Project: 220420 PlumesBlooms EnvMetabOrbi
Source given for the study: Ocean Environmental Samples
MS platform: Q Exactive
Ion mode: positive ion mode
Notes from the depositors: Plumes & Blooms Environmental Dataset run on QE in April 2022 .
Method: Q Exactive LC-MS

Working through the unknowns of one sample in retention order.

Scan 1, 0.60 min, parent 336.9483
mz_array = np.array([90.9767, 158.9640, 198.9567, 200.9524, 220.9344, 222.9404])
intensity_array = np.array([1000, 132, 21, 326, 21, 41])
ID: Reads as inorganic or metal-containing ion. Confidence 0.80.

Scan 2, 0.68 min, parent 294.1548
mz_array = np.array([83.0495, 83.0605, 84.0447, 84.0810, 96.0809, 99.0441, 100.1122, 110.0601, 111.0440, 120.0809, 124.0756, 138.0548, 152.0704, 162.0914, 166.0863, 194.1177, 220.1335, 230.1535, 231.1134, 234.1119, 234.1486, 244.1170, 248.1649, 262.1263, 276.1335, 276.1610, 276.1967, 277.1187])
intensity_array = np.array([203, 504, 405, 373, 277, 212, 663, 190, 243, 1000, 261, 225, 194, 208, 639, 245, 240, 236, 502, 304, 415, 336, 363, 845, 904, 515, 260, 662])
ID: Ion formula probably C12H24NO7+. The call may need more than this one scan.

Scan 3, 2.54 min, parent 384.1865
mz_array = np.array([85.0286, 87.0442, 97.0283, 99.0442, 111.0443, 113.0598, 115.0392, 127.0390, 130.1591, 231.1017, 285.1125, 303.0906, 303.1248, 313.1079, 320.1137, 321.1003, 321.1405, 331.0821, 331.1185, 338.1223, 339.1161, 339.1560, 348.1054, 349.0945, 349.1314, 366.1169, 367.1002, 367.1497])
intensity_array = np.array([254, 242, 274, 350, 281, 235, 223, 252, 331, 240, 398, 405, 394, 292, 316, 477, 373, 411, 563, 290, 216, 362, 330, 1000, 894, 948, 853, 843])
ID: Small ions: 130.1591 C8H20N+, 111.0443 C6H7O2+, 99.0442 C5H7O2+, 97.0283 C5H5O2+, 85.0286 C4H5O2+.

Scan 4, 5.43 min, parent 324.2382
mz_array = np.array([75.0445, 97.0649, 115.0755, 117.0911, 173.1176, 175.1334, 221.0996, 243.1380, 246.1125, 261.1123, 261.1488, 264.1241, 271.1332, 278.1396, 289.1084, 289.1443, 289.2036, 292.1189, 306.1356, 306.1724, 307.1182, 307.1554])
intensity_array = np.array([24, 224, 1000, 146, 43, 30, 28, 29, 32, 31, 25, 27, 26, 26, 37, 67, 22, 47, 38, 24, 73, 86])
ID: Ion formula probably C15H34NO6+. The call may need more than this one scan. Confidence 0.78.

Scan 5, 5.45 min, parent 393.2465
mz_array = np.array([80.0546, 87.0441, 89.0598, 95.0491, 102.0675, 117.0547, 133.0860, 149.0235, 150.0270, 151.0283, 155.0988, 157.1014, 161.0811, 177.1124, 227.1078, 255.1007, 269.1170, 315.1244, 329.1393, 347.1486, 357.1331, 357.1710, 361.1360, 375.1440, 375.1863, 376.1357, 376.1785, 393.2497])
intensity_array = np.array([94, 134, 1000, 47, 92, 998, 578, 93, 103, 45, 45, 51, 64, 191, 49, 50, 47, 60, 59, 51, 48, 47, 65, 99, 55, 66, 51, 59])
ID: Small ions: 161.0811 C7H13O4+, 133.0860 C6H13O3+, 117.0547 C5H9O3+, 89.0598 C4H9O2+, 87.0441 C4H7O2+.

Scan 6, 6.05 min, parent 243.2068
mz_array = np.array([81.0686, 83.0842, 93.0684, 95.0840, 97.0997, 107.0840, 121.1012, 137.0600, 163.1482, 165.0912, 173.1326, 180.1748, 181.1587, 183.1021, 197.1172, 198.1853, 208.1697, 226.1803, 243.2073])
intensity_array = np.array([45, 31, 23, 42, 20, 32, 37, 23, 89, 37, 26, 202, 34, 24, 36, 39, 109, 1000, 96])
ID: Ion C13H27N2O2+, likely [M+H]+ of C13H26N2O2; structure open. Likely class: Fatty Acyls. Confidence 0.89.
Chance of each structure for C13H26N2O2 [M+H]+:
  tridecanediamide, NC(=O)CCCCCCCCCCCC(N)=O: 39%
  none of these: 61%

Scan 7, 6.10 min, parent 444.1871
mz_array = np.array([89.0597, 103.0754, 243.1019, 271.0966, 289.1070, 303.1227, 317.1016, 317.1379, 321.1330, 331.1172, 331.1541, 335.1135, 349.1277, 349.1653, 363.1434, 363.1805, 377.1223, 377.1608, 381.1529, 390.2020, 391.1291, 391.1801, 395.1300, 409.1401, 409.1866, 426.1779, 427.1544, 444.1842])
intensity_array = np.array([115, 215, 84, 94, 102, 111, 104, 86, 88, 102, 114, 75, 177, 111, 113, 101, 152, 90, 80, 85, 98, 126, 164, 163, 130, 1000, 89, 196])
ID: Ion formula C20H30NO10+; adduct and structure open. This scan alone may not settle the call.

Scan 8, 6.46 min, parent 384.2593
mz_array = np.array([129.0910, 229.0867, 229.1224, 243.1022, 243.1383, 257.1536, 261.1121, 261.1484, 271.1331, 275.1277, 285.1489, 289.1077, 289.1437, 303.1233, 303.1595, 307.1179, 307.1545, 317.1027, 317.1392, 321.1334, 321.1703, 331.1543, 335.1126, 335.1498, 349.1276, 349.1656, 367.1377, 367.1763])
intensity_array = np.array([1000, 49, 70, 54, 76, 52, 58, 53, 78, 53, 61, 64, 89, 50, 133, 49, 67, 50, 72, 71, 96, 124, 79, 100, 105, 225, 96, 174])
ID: Ion formula probably C17H38NO8+. This ion alone may not settle the call. Confidence 0.59.
